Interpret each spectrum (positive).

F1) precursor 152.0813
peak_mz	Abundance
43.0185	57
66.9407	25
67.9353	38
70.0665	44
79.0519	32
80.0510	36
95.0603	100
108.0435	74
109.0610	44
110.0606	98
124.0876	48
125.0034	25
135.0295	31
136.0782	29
Ion C7H10N3O+, likely [M+H]+ of C7H9N3O; structure open. Estimated probability 0.78.
Annotated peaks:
43.0185 C2H3O+
95.0603 C5H7N2+
108.0435 C6H6NO+
110.0606 C6H8NO+
124.0876 C6H10N3+

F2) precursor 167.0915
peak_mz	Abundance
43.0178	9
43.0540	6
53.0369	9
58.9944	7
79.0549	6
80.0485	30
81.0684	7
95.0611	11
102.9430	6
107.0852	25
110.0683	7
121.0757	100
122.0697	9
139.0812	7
Small ions: 121.0757 C7H9N2+, 95.0611 C5H7N2+, 79.0549 C6H7+, 43.0540 C3H7+.

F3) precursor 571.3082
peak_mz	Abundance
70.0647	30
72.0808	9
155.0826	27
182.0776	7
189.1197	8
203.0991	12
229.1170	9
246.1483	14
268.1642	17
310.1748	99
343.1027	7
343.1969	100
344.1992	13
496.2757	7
Small ions: 72.0808 C4H10N+, 70.0647 C4H8N+.

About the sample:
Sample origin: Homo sapiens
MS platform: 6545 Q-TOF LC/MS
Data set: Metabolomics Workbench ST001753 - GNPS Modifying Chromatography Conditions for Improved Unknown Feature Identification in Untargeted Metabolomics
